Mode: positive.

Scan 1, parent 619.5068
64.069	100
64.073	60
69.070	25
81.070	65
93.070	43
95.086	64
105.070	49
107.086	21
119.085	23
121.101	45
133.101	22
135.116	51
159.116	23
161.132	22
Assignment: Fragments with one fitting formula: 119.085 C9H11+, 107.086 C8H11+, 105.070 C8H9+, 95.086 C7H11+, 93.070 C7H9+, 81.070 C6H9+, 69.070 C5H9+. No confident formula. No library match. tR 525 s.

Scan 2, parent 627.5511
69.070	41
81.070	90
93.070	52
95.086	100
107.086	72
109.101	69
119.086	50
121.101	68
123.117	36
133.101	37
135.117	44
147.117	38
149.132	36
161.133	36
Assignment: Fragments with one fitting formula: 161.133 C12H17+, 149.132 C11H17+, 147.117 C11H15+, 135.117 C10H15+, 133.101 C10H13+, 123.117 C9H15+, 119.086 C9H11+, 109.101 C8H13+, 107.086 C8H11+, 95.086 C7H11+, 93.070 C7H9+, 81.070 C6H9+, 69.070 C5H9+. No confident formula. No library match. tR 533 s.

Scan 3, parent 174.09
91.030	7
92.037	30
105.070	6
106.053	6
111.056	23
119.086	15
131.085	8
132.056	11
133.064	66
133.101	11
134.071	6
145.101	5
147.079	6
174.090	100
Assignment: Fragments with one fitting formula: 132.056 C7H6N3+, 131.085 C10H11+, 119.086 C9H11+, 105.070 C8H9+. No confident formula. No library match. tR 533 s.

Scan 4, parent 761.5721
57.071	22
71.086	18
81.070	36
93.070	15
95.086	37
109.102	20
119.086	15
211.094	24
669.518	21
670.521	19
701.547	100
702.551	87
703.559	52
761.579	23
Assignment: Fragments with one fitting formula: 119.086 C9H11+, 109.102 C8H13+, 95.086 C7H11+, 93.070 C7H9+, 71.086 C5H11+. No confident formula. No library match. tR 522 s.

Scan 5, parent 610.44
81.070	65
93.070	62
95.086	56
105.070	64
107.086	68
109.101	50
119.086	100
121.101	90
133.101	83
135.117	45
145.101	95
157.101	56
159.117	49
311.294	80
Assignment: Fragments with one fitting formula: 159.117 C12H15+, 157.101 C12H13+, 145.101 C11H13+, 135.117 C10H15+, 133.101 C10H13+, 119.086 C9H11+, 109.101 C8H13+, 107.086 C8H11+, 105.070 C8H9+, 95.086 C7H11+, 93.070 C7H9+, 81.070 C6H9+. No confident formula. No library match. tR 522 s.

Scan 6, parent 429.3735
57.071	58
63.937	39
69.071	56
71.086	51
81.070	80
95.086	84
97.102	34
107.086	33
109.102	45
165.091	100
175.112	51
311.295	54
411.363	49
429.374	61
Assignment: Fragments with one fitting formula: 165.091 C10H13O2+, 109.102 C8H13+, 97.102 C7H13+, 95.086 C7H11+. No confident formula. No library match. tR 523 s.

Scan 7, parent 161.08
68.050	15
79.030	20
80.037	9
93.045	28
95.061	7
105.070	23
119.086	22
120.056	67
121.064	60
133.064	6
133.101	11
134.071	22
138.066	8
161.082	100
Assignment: Fragments with one fitting formula: 95.061 C5H7N2+, 93.045 C5H5N2+, 79.030 C4H3N2+. No confident formula. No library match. tR 535 s.

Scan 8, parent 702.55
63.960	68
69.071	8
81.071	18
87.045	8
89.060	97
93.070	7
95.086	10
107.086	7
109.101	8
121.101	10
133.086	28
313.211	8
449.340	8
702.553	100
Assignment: Fragments with one fitting formula: 133.086 C6H13O3+, 109.101 C8H13+, 107.086 C8H11+, 95.086 C7H11+, 93.070 C7H9+, 89.060 C4H9O2+, 87.045 C4H7O2+. Possible markers: 133.086 (polyethylene glycol unit), 89.060 (polyethylene glycol unit). No confident formula. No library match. tR 520 s.

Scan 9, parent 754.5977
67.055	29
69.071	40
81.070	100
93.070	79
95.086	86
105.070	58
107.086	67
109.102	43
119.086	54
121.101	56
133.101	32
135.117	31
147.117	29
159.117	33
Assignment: Fragments with one fitting formula: 159.117 C12H15+, 147.117 C11H15+, 135.117 C10H15+, 133.101 C10H13+, 119.086 C9H11+, 109.102 C8H13+, 107.086 C8H11+, 105.070 C8H9+, 95.086 C7H11+, 93.070 C7H9+, 81.070 C6H9+. No confident formula. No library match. tR 535 s.

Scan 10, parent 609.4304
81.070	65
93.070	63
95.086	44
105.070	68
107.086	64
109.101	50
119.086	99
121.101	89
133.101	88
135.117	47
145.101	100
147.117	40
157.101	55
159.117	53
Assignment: Fragments with one fitting formula: 159.117 C12H15+, 157.101 C12H13+, 147.117 C11H15+, 145.101 C11H13+, 135.117 C10H15+, 133.101 C10H13+, 119.086 C9H11+, 109.101 C8H13+, 107.086 C8H11+, 105.070 C8H9+, 95.086 C7H11+, 93.070 C7H9+, 81.070 C6H9+. No confident formula. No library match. tR 521 s.

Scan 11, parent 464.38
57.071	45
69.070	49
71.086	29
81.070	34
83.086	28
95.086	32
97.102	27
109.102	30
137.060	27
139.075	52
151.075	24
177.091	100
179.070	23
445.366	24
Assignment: Tentative composition C29H51O4+. What was isolated is the M+1 isotope of that ion. Estimated probability 0.64. tR 533 s.

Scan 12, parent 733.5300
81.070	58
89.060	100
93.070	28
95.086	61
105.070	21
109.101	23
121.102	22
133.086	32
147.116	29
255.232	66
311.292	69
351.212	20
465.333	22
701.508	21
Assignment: Fragments with one fitting formula: 133.086 C6H13O3+, 109.101 C8H13+, 105.070 C8H9+, 95.086 C7H11+, 93.070 C7H9+, 89.060 C4H9O2+, 81.070 C6H9+. Possible markers: 133.086 (polyethylene glycol unit), 89.060 (polyethylene glycol unit). No confident formula. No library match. tR 518 s.

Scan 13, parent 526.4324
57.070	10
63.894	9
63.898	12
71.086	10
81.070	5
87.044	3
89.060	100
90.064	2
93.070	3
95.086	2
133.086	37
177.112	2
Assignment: Fragments with one fitting formula: 133.086 C6H13O3+, 89.060 C4H9O2+, 81.070 C6H9+. Possible markers: 133.086 (polyethylene glycol unit), 89.060 (polyethylene glycol unit). No confident formula. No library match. tR 531 s.

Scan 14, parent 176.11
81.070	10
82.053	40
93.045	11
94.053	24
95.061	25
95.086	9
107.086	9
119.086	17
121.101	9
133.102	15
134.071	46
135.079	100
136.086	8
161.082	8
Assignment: No confident formula. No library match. tR 531 s.

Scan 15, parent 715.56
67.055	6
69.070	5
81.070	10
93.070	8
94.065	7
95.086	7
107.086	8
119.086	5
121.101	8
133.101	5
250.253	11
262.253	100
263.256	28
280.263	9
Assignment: Fragments with one fitting formula: 133.101 C10H13+, 119.086 C9H11+, 107.086 C8H11+, 95.086 C7H11+, 94.065 C6H8N+, 93.070 C7H9+, 81.070 C6H9+, 69.070 C5H9+. No confident formula. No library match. tR 539 s.

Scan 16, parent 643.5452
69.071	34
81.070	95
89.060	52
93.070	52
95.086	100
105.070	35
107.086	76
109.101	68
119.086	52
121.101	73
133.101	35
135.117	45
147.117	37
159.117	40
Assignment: Fragments with one fitting formula: 159.117 C12H15+, 147.117 C11H15+, 135.117 C10H15+, 133.101 C10H13+, 119.086 C9H11+, 109.101 C8H13+, 107.086 C8H11+, 105.070 C8H9+, 95.086 C7H11+, 93.070 C7H9+, 89.060 C4H9O2+, 81.070 C6H9+. Possible markers: 89.060 (polyethylene glycol unit). No confident formula. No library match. tR 526 s.

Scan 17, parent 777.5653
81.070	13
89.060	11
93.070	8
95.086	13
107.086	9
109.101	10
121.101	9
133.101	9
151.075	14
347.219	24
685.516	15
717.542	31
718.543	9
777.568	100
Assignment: Fragments with one fitting formula: 109.101 C8H13+, 107.086 C8H11+, 95.086 C7H11+, 93.070 C7H9+, 89.060 C4H9O2+, 81.070 C6H9+. Possible markers: 89.060 (polyethylene glycol unit). No confident formula. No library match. tR 518 s.

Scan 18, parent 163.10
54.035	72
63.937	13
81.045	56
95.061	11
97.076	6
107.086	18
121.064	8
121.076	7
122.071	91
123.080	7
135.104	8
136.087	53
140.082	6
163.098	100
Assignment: Fragments with one fitting formula: 123.080 C8H11O+, 107.086 C8H11+, 95.061 C5H7N2+, 81.045 C4H5N2+. No confident formula. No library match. tR 533 s.

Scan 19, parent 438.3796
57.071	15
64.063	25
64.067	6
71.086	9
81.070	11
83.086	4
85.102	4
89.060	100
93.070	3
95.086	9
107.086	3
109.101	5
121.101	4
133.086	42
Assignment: Fragments with one fitting formula: 133.086 C6H13O3+, 95.086 C7H11+, 89.060 C4H9O2+, 81.070 C6H9+. Possible markers: 133.086 (polyethylene glycol unit), 89.060 (polyethylene glycol unit). No confident formula. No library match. tR 530 s.

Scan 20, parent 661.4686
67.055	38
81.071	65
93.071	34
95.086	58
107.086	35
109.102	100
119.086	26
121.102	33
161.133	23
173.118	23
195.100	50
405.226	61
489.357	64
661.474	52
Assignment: Fragments with one fitting formula: 173.118 C9H17O3+, 119.086 C9H11+. No confident formula. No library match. tR 527 s.

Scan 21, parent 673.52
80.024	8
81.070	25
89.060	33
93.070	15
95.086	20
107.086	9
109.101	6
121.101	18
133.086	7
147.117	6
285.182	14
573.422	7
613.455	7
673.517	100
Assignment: Fragments with one fitting formula: 147.117 C11H15+, 133.086 C6H13O3+, 109.101 C8H13+, 107.086 C8H11+, 95.086 C7H11+, 93.070 C7H9+, 89.060 C4H9O2+, 81.070 C6H9+. Possible markers: 133.086 (polyethylene glycol unit), 89.060 (polyethylene glycol unit). No confident formula. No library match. tR 520 s.

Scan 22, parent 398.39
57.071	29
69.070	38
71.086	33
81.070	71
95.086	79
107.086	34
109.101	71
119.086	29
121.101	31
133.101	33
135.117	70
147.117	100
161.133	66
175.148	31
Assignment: Fragments with one fitting formula: 161.133 C12H17+, 147.117 C11H15+, 135.117 C10H15+, 133.101 C10H13+, 119.086 C9H11+, 109.101 C8H13+, 107.086 C8H11+, 95.086 C7H11+, 81.070 C6H9+. No confident formula. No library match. tR 532 s.

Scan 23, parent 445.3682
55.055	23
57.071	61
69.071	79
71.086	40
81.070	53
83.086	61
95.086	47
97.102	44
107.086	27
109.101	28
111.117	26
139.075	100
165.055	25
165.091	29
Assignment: Fragments with one fitting formula: 111.117 C8H15+, 109.101 C8H13+, 107.086 C8H11+, 97.102 C7H13+, 95.086 C7H11+, 83.086 C6H11+, 81.070 C6H9+. No confident formula. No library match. tR 536 s.

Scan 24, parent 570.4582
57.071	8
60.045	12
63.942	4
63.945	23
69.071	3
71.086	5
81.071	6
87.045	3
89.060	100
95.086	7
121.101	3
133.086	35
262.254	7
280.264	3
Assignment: Fragments with one fitting formula: 133.086 C6H13O3+, 95.086 C7H11+. Possible markers: 133.086 (polyethylene glycol unit). No confident formula. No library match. tR 528 s.

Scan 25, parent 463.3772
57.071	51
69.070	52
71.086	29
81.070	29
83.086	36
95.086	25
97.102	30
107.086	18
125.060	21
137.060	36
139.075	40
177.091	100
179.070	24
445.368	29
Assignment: Fragments with one fitting formula: 125.060 C7H9O2+, 107.086 C8H11+, 97.102 C7H13+, 95.086 C7H11+, 83.086 C6H11+, 81.070 C6H9+, 71.086 C5H11+. No confident formula. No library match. tR 531 s.

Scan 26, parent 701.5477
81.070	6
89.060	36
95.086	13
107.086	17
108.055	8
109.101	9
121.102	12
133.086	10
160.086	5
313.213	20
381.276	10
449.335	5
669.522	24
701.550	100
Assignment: Fragments with one fitting formula: 133.086 C6H13O3+, 109.101 C8H13+, 107.086 C8H11+, 95.086 C7H11+, 89.060 C4H9O2+, 81.070 C6H9+. Possible markers: 133.086 (polyethylene glycol unit), 89.060 (polyethylene glycol unit). No confident formula. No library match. tR 522 s.

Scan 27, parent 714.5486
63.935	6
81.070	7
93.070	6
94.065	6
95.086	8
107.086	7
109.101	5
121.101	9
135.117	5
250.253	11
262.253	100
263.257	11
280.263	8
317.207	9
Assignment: Fragments with one fitting formula: 135.117 C10H15+, 107.086 C8H11+, 95.086 C7H11+, 94.065 C6H8N+, 93.070 C7H9+, 81.070 C6H9+. No confident formula. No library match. tR 534 s.

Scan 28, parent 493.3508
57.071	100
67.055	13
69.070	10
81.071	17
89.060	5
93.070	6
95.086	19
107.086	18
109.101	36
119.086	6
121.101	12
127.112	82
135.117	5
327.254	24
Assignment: Fragments with one fitting formula: 135.117 C10H15+, 127.112 C8H15O+, 119.086 C9H11+, 109.101 C8H13+, 107.086 C8H11+, 95.086 C7H11+, 93.070 C7H9+, 67.055 C5H7+. No confident formula. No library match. tR 522 s.

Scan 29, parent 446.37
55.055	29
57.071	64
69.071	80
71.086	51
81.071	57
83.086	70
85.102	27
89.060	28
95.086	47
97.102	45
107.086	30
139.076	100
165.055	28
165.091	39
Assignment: Tentative composition C29H49O3+. What was isolated is the M+1 isotope of that ion. Estimated probability 0.62. tR 523 s.

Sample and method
Organism: Euphorbiaceae
Acquired on: Q-Exactive Plus
Preparation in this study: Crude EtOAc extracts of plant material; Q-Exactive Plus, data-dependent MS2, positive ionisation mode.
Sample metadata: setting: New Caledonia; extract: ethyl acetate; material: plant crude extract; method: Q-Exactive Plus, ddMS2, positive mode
Title: New Caledonian Euphorbiaceae part1
Tags: euphorbiaceae, new-caledonia
Accession: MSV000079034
